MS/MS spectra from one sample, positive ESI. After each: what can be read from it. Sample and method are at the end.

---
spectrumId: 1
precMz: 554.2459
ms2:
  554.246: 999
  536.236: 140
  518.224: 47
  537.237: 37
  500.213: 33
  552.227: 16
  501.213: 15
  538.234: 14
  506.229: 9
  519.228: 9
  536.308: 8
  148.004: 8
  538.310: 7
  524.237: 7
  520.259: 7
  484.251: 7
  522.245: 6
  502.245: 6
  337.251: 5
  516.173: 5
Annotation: Losses from the precursor: H2O to 536.236, 2 H2O to 518.224, 3 H2O to 500.213. Tentative formulas, best first: C23H40NO14+ 0.61. Top candidate: [M+H]+ of C23H39NO14. Assuming C23H40NO14+: fragments: 536.236 C23H38NO13+, 524.237 C22H38NO13+, 518.224 C23H36NO12+, 501.213 C20H37O14+, 500.213 C23H34NO11+. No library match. Observed at 5.7 min.

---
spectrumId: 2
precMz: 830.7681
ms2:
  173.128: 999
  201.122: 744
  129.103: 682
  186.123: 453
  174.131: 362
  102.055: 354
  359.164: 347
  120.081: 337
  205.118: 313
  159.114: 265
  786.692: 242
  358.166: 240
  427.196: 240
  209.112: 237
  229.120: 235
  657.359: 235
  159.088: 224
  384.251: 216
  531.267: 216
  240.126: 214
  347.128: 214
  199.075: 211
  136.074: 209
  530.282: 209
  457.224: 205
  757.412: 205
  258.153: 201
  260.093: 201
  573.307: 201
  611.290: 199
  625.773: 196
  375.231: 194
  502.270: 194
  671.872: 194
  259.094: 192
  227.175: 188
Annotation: Small ions: 129.103 C6H13N2O+, 120.081 C8H10N+, 102.055 C4H8NO2+. Often a marker: 120.081 (phenylalanine immonium); isomers are possible. No confident formula. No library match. Observed at 5.4 min.

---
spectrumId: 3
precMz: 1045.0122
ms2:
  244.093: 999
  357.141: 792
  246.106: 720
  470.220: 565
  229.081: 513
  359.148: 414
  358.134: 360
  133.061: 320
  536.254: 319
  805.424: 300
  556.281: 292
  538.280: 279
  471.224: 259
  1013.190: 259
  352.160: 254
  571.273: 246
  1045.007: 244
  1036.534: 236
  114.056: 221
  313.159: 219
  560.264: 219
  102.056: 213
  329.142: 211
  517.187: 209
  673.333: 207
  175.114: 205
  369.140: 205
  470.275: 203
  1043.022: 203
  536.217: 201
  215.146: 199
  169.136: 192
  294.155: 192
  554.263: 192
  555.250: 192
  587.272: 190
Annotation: Small ions: 114.056 C5H8NO2+, 102.056 C4H8NO2+. No confident formula. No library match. Observed at 6.0 min.

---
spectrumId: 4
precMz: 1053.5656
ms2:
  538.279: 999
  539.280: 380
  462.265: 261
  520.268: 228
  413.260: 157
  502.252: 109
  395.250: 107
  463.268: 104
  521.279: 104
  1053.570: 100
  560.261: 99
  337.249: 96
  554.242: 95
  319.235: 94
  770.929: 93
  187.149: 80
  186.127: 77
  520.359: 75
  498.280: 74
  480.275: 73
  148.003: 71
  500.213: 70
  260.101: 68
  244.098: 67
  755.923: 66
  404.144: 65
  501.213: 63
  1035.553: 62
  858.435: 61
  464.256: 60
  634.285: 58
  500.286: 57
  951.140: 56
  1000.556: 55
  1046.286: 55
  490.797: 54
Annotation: Ion formula probably C52H90N2NaO14S2+. Some main peaks are unassigned, so the spectrum may be mixed. Observed at 5.8 min.

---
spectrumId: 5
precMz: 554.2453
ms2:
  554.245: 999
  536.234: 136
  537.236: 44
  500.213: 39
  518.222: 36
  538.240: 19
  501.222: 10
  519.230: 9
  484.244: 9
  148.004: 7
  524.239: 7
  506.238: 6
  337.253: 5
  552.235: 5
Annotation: Losses from the precursor: H2O to 536.234, 2 H2O to 518.222, 3 H2O to 500.213. No confident formula. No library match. Observed at 5.7 min.

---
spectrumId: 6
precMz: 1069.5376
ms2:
  554.245: 999
  500.214: 807
  1051.524: 592
  1033.517: 530  # C52H86KN2O12S2+ (2 H2O lost)
  979.463: 457  # C49H80KO13S2+ (C3H10N2O lost)
  462.266: 450
  1052.520: 439  # C52H87KNO14S2+ (NH3 lost)
  961.472: 436
  538.279: 406
  555.249: 356
  518.219: 310
  501.213: 302
  1015.497: 289  # C48H84KN2O14S2+ (C4H6 lost)
  464.279: 278
  997.491: 271  # C48H82KN2O13S2+ (C4H8O lost)
  962.487: 264  # C49H81KNO11S2+
  963.471: 258
  1034.516: 258  # C52H85KNO13S2+ (H2O + NH3 lost)
  1052.536: 254
  480.281: 248
  536.231: 239
  560.259: 226
  1069.526: 221
  1053.557: 212
  519.230: 206
  980.480: 201  # C52H79KNO10S2+ (H11NO4 lost)
  572.253: 200
  1053.540: 195
  898.118: 191
  463.269: 189
  520.270: 178
  1055.552: 176
  1016.498: 166  # C52H83KNO12S2+ (2 H2O + NH3 lost)
  1035.514: 166
  498.283: 152
  337.252: 151
Annotation: Ion formula probably C52H90KN2O14S2+. This ion alone may not settle the call. Confidence 0.89. Observed at 5.8 min.

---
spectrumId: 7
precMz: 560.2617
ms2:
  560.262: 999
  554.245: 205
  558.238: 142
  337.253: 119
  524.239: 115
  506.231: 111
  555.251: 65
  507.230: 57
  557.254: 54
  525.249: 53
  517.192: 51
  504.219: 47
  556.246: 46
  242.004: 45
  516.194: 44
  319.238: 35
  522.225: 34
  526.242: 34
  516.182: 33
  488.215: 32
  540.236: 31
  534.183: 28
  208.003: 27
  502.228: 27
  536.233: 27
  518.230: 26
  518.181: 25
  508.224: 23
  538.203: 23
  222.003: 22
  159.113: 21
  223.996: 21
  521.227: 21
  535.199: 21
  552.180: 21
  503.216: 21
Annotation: Losses from the precursor: 2 H2O to 524.239, 3 H2O to 506.231. No confident formula. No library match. Observed at 5.8 min.

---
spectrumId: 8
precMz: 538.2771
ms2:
  148.003: 999
  411.249: 185
  520.264: 172
  502.255: 152
  521.258: 100  # C26H42NaO7S+ (NH3 lost)
  484.245: 87
  519.258: 78
  394.268: 69
  120.078: 67  # C6H11NNa+
  518.254: 65
  159.085: 63  # C8H15OS+
  393.233: 59
  412.269: 59
  395.254: 58
  536.242: 58
  372.251: 56
  522.250: 52  # C25H41NNaO7S+ (CH4 lost)
  149.006: 52
  212.104: 50  # C12H15NNaO+
  237.116: 50  # C10H21O4S+
  251.019: 50
  413.262: 50  # C24H38NaO4+
  437.148: 49
  288.206: 47
  213.088: 47  # C12H14NaO2+
  376.704: 47
  149.997: 46  # C5H5NNaOS+
  504.272: 45
  259.115: 44
  211.024: 43  # C9H7O6+
  181.100: 42
  476.572: 42
  488.872: 42
  280.127: 42
  486.267: 42
  166.088: 41  # C6H16NO2S+
Annotation: Ion formula probably C26H45NNaO7S+. Confidence 0.80. Observed at 5.4 min.

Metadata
Organism or sample type: Mus musculus
Instrument: maXis
Preparation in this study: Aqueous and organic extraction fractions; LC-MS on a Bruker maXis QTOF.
Run details: extract: aqueous
Data set: Mouse dataset
Tags: Mouse
MassIVE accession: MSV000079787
